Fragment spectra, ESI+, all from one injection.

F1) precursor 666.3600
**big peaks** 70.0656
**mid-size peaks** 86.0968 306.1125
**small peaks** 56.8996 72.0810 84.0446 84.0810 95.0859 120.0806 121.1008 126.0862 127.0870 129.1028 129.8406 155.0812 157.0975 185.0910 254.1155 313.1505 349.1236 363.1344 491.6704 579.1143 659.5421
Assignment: Low-mass fragments fit 157.0975 C7H13N2O2+, 129.1028 C6H13N2O+, 127.0870 C6H11N2O+, 121.1008 C9H13+, 120.0806 C8H10N+, 86.0968 C5H12N+, 84.0810 C5H10N+, 84.0446 C4H6NO+, 72.0810 C4H10N+, 70.0656 C4H8N+. RT 5.5 min.

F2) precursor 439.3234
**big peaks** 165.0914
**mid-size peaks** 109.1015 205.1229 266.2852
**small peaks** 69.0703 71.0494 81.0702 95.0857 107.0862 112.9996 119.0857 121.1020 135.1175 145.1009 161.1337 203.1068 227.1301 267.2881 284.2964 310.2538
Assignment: Low-mass fragments fit 109.1015 C8H13+, 81.0702 C6H9+. RT 6.6 min.

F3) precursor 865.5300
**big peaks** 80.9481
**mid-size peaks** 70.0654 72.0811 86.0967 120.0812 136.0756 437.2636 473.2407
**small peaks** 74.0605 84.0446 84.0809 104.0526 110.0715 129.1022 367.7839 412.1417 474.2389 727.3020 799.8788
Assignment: Low-mass fragments fit 129.1022 C6H13N2O+, 120.0812 C8H10N+, 86.0967 C5H12N+, 84.0809 C5H10N+, 84.0446 C4H6NO+, 72.0811 C4H10N+, 70.0654 C4H8N+. RT 5.8 min.

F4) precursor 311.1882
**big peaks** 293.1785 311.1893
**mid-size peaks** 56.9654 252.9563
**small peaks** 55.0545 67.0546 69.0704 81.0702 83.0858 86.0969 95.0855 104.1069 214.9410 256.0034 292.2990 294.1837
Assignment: Precursor loses H2O to 293.1785. Low-mass fragments fit 86.0969 C5H12N+, 81.0702 C6H9+. Formula candidates: C16H28N2O2P+ 0.85. The first would be C16H27N2O2P as [M+H]+. RT 6.4 min.

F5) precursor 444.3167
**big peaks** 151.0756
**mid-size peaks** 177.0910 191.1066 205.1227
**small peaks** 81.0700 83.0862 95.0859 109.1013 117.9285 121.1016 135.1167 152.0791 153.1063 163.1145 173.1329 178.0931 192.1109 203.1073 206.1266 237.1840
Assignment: Low-mass fragments fit 109.1013 C8H13+, 95.0859 C7H11+, 81.0700 C6H9+. RT 7.6 min.

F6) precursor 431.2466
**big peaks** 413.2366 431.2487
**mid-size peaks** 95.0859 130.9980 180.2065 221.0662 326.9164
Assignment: Precursor loses H2O to 413.2366. Low-mass fragments fit 95.0859 C7H11+. RT 5.1 min.

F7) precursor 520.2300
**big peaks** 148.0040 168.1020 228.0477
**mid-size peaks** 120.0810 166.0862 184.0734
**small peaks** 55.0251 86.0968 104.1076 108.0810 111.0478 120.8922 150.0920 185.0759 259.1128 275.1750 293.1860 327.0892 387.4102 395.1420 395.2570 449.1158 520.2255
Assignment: Low-mass fragments fit 150.0920 C9H12NO+, 120.0810 C8H10N+, 108.0810 C7H10N+, 104.1076 C5H14NO+, 86.0968 C5H12N+. RT 5.0 min.

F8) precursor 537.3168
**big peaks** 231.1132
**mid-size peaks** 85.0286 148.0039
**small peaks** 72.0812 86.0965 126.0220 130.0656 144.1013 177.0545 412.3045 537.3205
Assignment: Low-mass fragments fit 86.0965 C5H12N+, 85.0286 C4H5O2+. RT 4.3 min.

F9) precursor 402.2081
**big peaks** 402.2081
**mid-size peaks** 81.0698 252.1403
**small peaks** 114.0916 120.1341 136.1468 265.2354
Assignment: Likely formula C21H33NO3S ([M+Na]+, ion C21H33NNaO3S+). Likely class: Benzopyrans. Another ion of the same compound would help confirm this. Confidence 0.89. RT 5.4 min.
Peak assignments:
81.0698 = C6H9+
114.0916 = C6H12NO+
252.1403 = C12H23NNaOS+
402.2081 = precursor

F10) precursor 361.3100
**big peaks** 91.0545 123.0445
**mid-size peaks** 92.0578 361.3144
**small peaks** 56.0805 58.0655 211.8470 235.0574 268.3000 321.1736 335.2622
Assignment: Tentative composition C24H41O2+. Confidence 0.69. RT 7.5 min.
Peak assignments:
91.0545 = C7H7+
123.0445 = C7H7O2+
361.3144 = precursor
Structure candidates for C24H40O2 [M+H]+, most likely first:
heptadecyl benzoate, CCCCCCCCCCCCCCCCCOC(=O)c1ccccc1 (11%)
something else (89%)

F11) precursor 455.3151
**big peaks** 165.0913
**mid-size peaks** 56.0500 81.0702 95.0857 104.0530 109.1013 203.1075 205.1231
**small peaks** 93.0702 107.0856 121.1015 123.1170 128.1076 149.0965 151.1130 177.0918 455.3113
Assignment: Tentatively 13'-carboxy-alpha-tocotrienol, CC(=CCCC(C)=CCCC1(C)CCc2c(C)c(O)c(C)c(C)c2O1)CCC=C(C)C(=O)O or a related isomer (C29H42O4, [M+H]+). Confidence 0.51. RT 7.9 min.
Peak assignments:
81.0702 = C6H9+
95.0857 = C7H11+
107.0856 = C8H11+
109.1013 = C8H13+
165.0913 = C10H13O2+
203.1075 = C13H15O2+
205.1231 = C13H17O2+
455.3113 = precursor
Structure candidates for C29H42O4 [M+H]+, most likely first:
13'-carboxy-alpha-tocotrienol, CC(=CCCC(C)=CCCC1(C)CCc2c(C)c(O)c(C)c(C)c2O1)CCC=C(C)C(=O)O (36%)
CC(=CCCC1(C)CCc2cc(O)c(C)c(C)c2O1)CCC=C(C)CC(C)C=C(C)C(=O)O (7%)
something else (57%)

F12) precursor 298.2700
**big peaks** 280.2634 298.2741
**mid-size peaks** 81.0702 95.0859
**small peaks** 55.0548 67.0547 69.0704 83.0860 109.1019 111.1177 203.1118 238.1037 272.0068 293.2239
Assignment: Low-mass fragments fit 95.0859 C7H11+, 83.0860 C6H11+, 81.0702 C6H9+, 69.0704 C5H9+, 67.0547 C5H7+, 55.0548 C4H7+. RT 4.9 min.

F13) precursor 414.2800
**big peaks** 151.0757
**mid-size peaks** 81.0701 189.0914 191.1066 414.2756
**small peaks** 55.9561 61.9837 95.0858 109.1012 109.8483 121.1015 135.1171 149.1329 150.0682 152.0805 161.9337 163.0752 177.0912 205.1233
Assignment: Low-mass fragments fit 149.1329 C11H17+, 135.1171 C10H15+, 121.1015 C9H13+, 109.1012 C8H13+, 95.0858 C7H11+, 81.0701 C6H9+. RT 7.8 min.

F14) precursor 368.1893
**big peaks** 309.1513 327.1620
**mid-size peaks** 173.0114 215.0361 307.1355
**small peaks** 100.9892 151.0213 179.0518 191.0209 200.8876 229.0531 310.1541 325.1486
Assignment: Formula candidates: C19H30NO4S+ 0.81. The first would be C19H29NO4S as [M+H]+. Assuming C19H30NO4S+: assigned ions: 327.1620 C17H27O4S+, 325.1486 C17H25O4S+, 309.1513 C17H25O3S+, 307.1355 C17H23O3S+, 229.0531 C10H13O4S+, 179.0518 C10H11OS+, 151.0213 C8H7OS+. RT 6.4 min.

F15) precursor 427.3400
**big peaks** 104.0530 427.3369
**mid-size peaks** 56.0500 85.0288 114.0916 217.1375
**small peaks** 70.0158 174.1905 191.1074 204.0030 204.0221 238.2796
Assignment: Low-mass fragments fit 114.0916 C6H12NO+, 85.0288 C4H5O2+, 56.0500 C3H6N+. RT 7.3 min.

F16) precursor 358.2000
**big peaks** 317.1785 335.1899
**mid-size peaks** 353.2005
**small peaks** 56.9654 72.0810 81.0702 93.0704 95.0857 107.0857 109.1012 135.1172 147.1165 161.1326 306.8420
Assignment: Low-mass fragments fit 161.1326 C12H17+, 109.1012 C8H13+, 107.0857 C8H11+, 95.0857 C7H11+, 81.0702 C6H9+. RT 4.9 min.

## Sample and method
Species: Mus musculus
MS platform: Q Exactive
Study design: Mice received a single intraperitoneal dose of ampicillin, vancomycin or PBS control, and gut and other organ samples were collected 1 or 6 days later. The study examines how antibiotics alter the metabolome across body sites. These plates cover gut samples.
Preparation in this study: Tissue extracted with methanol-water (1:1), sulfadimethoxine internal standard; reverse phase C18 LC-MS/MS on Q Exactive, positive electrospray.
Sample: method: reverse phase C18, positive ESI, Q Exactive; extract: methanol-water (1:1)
Data set: ABX 3D Mouse Plates 1-16
Repository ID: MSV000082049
